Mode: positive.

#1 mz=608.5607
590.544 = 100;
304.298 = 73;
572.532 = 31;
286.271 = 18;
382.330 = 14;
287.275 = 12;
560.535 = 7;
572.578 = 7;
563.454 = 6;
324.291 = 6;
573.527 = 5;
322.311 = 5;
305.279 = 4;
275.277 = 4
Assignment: Best ion formula, uncertain: C38H74NO4+. This ion alone may not settle the call. RT = 11.7 min

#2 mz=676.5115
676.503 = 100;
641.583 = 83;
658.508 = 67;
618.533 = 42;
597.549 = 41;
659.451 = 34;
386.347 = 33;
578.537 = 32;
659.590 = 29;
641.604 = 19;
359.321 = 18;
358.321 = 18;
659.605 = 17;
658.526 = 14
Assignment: Precursor loses H3PO4 to 578.537. RT = 11.7 min

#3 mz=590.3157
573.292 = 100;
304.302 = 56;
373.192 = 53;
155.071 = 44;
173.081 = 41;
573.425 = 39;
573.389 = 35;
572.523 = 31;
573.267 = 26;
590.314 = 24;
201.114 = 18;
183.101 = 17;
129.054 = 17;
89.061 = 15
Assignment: Precursor loses NH3 to 573.292. Candidate ion formulas, none certain: C28H48NO12+ 0.53. The first would be C28H44O12 as [M+NH4]+. Under C28H48NO12+: assigned ions: 573.292 C28H45O12+, 304.302 C21H38N+, 201.114 C10H17O4+, 183.101 C10H15O3+, 173.081 C8H13O4+, 155.071 C8H11O3+, 129.054 C6H9O3+, 89.061 C4H9O2+. RT = 11.7 min

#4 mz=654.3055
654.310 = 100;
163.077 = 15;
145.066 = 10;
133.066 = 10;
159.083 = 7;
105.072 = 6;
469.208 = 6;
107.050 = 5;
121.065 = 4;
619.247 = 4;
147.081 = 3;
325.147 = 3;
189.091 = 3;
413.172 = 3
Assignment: Best ion formula, uncertain: C39H44NO8+. Confidence 0.58. RT = 11.7 min.
Annotated peaks: 107.050 C7H7O+; 121.065 C8H9O+; 133.066 C9H9O+; 145.066 C10H9O+; 147.081 C10H11O+; 163.077 C10H11O2+; 189.091 C12H13O2+; 413.172 C27H25O4+; 654.310 C39H44NO8+ precursor

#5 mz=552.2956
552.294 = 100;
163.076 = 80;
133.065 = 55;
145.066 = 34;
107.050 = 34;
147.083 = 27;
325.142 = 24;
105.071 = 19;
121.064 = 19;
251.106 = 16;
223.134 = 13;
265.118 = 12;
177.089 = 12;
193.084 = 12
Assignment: Best ion formula, uncertain: C32H42NO7+. This scan alone may not settle the call. Confidence 0.79. RT = 11.7 min.
Annotated peaks: 105.071 C8H9+; 107.050 C7H7O+; 121.064 C8H9O+; 133.065 C9H9O+; 145.066 C10H9O+; 163.076 C10H11O2+; 223.134 C13H19O3+; 251.106 C17H15O2+; 325.142 C20H21O4+; 552.294 C32H42NO7+ precursor

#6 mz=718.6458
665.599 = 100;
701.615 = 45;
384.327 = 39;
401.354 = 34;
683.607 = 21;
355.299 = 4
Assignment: Ion C44H84N3O4+, likely [M+NH4]+ of C44H80N2O4; structure open. Confidence 0.72. RT = 11.7 min.
Candidates for C44H80N2O4 [M+NH4]+, with the chance of each: 0.30 CCCCCCC(O)CCCCCCCCCCC(=O)NCc1cccc(CNC(=O)CCCCCCCCCCC(O)CCCCCC)c1; 0.08 CCCCCCC(O)CCCCCCCCCCC(=O)NCc1ccc(CNC(=O)CCCCCCCCCCC(O)CCCCCC)cc1; 0.62 something else
Annotated peaks: 401.354 C26H45N2O+; 665.599 C44H77N2O2+ (loss of 2 H2O + NH3); 683.607 C44H79N2O3+ (loss of H2O + NH3); 701.615 C44H81N2O4+ (loss of NH3)

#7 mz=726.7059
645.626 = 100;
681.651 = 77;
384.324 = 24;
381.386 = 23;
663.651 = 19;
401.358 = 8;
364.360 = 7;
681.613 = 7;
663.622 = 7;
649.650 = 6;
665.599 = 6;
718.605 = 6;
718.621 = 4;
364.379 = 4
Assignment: Precursor loses C2H7N to 681.651. Candidate ion formulas, none certain: C49H92NO2+ 0.22. RT = 11.7 min

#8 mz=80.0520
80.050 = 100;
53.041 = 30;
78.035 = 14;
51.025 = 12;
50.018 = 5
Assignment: Composition C5H6N+; not identified further. RT = 11.7 min

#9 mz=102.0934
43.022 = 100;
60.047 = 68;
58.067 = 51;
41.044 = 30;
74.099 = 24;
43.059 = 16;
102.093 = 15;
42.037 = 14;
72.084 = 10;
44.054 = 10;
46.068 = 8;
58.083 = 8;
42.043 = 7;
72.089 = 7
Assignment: Precursor loses CO to 74.099, CH2O to 72.084, C3H6 to 60.047. RT = 11.7 min

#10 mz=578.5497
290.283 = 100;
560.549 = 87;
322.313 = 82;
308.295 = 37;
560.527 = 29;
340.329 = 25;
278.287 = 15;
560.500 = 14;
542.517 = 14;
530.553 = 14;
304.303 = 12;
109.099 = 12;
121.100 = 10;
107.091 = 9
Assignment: Ion C37H72NO3+, likely [M+H]+ of C37H71NO3; structure open. Confidence 0.79. RT = 11.7 min.
Annotated peaks: 121.100 C9H13+; 278.287 C19H36N+; 290.283 C20H36N+; 304.303 C21H38N+; 308.295 C20H38NO+; 322.313 C21H40NO+

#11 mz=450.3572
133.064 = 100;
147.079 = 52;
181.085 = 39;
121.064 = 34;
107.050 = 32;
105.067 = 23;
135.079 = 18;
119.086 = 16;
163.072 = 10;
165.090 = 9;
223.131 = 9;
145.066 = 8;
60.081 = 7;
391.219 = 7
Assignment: By mass alone: 119.086 C9H11+, 60.081 C3H10N+. RT = 11.7 min

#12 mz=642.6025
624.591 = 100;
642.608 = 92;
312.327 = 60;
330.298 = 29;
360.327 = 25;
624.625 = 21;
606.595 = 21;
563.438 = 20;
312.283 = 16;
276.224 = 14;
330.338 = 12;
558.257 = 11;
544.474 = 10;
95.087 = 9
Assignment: A weak lead: Cer 39:0;O4, C39H79NO5, [M+H]+. Confidence 0.58. RT = 11.7 min.
Annotated peaks: 95.087 C7H11+; 312.327 C20H42NO+; 330.338 C20H44NO2+; 624.591 C39H78NO4+ (loss of H2O); 642.608 C39H80NO5+ precursor

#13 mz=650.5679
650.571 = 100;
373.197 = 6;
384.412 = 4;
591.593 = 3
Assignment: Composition C38H77NNaO5+; not identified further. This ion alone may not settle the call. RT = 11.7 min

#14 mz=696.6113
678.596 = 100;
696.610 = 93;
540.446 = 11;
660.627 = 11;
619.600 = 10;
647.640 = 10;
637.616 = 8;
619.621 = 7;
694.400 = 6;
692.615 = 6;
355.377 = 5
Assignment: Likely inorganic or metal-containing ion. Confidence 0.80. RT = 11.7 min

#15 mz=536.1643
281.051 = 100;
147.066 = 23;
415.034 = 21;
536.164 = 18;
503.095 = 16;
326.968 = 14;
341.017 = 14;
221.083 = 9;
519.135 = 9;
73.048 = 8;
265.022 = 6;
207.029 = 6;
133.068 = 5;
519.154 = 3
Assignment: Likely siloxane background ion. Confidence 0.95. RT = 11.7 min

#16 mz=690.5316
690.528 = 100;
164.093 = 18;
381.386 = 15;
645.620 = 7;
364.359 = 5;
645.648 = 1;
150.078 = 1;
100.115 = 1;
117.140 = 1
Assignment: Best ion formula, uncertain: C41H72NO7+. This scan alone may not settle the call. Confidence 0.79. RT = 11.7 min.
Annotated peaks: 150.078 C5H12NO4+; 164.093 C6H14NO4+; 364.359 C24H46NO+; 690.528 C41H72NO7+ precursor

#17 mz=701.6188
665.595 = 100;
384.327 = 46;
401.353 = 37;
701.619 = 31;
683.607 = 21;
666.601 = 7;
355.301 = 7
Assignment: [M+H]+ of C44H80N2O4; a weak lead is CCCCCCC(O)CCCCCCCCCCC(=O)NCc1cccc(CNC(=O)CCCCCCCCCCC(O)CCCCCC)c1 or something close to it. Likely class: Fatty Acyls. Confidence 0.55. RT = 11.7 min.
Candidates for C44H80N2O4 [M+H]+, with the chance of each: 0.55 CCCCCCC(O)CCCCCCCCCCC(=O)NCc1cccc(CNC(=O)CCCCCCCCCCC(O)CCCCCC)c1; 0.05 CCCCCCC(O)CCCCCCCCCCC(=O)NCc1ccc(CNC(=O)CCCCCCCCCCC(O)CCCCCC)cc1; 0.40 something else
Annotated peaks: 355.301 C25H39O+; 384.327 C26H42NO+; 401.353 C26H45N2O+; 665.595 C44H77N2O2+ (loss of 2 H2O); 683.607 C44H79N2O3+ (loss of H2O); 701.619 C44H81N2O4+ precursor

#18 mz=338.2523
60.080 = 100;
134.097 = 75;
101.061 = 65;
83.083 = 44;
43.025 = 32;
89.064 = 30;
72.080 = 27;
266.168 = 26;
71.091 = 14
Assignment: By mass alone: 134.097 C9H12N+, 101.061 C5H9O2+, 72.080 C4H10N+, 60.080 C3H10N+. Candidate ion formulas, none certain: C16H36NO6+ 0.15. RT = 11.8 min

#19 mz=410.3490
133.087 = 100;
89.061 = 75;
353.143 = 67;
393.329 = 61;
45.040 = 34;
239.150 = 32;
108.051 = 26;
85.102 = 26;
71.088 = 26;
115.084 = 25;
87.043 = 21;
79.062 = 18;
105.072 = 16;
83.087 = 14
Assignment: [M+NH4]+ of C21H44O6; probably 2-[2-[2-[2-(2-undecoxyethoxy)ethoxy]ethoxy]ethoxy]ethanol, CCCCCCCCCCCOCCOCCOCCOCCOCCO or a near isomer. RT = 11.8 min

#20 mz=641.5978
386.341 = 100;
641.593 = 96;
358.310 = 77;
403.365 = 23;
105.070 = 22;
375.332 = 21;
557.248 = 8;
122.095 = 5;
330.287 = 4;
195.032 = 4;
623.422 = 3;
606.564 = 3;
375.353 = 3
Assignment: Ion C42H77N2O2+, likely [M+H]+ of C42H76N2O2; structure open. Confidence 0.88. RT = 11.8 min.
Candidates for C42H76N2O2 [M+H]+, with the chance of each: 0.21 CCCCCCCCCCCCCCCCCC(=O)NCc1cccc(CNC(=O)CCCCCCCCCCCCCCC)c1 (in silico); 0.79 something else
Annotated peaks: 105.070 C8H9+; 122.095 C8H12N+; 358.310 C24H40NO+; 386.341 C26H44NO+; 641.593 C42H77N2O2+ precursor

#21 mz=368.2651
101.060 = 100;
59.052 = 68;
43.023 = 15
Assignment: Best ion formula, uncertain: C17H38NO7+. Confidence 0.57. RT = 11.8 min.
Annotated peaks: 101.060 C5H9O2+

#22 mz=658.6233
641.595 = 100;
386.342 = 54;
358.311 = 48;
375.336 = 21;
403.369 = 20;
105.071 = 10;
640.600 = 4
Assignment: Best ion formula, uncertain: C42H80N3O2+. Confidence 0.65. RT = 11.8 min.
Candidates for C42H76N2O2 [M+NH4]+, with the chance of each: 0.20 CCCCCCCCCCCCCCCCCC(=O)NCc1cccc(CNC(=O)CCCCCCCCCCCCCCC)c1 (in silico); 0.80 something else
Annotated peaks: 105.071 C8H9+; 358.311 C24H40NO+; 375.336 C24H43N2O+; 386.342 C26H44NO+; 403.369 C26H47N2O+; 641.595 C42H77N2O2+ (loss of NH3)

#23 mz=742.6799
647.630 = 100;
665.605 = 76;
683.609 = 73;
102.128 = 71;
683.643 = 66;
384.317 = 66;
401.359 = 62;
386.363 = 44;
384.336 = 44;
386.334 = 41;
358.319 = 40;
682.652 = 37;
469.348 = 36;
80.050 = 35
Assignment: Precursor loses C3H9N to 683.609. By mass alone: 102.128 C6H16N+, 80.050 C5H6N+. RT = 11.8 min

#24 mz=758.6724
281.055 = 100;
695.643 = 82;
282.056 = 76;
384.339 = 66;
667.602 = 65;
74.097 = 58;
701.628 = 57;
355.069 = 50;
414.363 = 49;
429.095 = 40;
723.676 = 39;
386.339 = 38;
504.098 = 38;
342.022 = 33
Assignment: By mass alone: 74.097 C4H12N+. RT = 11.8 min

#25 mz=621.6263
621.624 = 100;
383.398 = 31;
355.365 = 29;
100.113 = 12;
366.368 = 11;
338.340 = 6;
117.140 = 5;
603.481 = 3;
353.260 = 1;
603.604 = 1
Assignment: By mass alone: 117.140 C6H17N2+, 100.113 C6H14N+. RT = 11.8 min

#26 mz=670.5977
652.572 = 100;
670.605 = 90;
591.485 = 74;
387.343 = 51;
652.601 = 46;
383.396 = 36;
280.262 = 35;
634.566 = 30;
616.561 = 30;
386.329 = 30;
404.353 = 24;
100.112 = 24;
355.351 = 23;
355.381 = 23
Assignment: Best ion formula, uncertain: C40H80NO6+. This scan alone may not settle the call. RT = 11.8 min

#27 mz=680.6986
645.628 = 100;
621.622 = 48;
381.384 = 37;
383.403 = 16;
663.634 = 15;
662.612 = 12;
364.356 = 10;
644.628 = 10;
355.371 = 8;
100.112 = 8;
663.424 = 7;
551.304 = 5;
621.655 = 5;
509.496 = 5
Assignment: Precursor loses C3H9N to 621.622. By mass alone: 100.112 C6H14N+. RT = 11.8 min

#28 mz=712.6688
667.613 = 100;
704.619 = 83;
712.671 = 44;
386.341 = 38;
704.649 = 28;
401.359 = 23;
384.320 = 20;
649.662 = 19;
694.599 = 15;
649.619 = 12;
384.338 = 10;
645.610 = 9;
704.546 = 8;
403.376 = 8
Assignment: Precursor loses C2H7N to 667.613. RT = 11.8 min

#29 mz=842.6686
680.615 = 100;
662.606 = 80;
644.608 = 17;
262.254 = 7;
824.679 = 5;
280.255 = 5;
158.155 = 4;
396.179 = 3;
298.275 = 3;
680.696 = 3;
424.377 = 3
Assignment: A weak lead: HexCer 42:2;O4, C48H91NO10, [M+H]+. Confidence 0.54. RT = 11.8 min.
Annotated peaks: 158.155 C9H20NO+; 262.254 C18H32N+; 662.606 C42H80NO4+; 680.615 C42H82NO5+

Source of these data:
Source given for the study: unidentified soil organisms
Acquired on: TripleTOF 5600
Method: positive mode, TripleTOF 5600
Material: soil
Project: Nitrogen deposition soil samples
MassIVE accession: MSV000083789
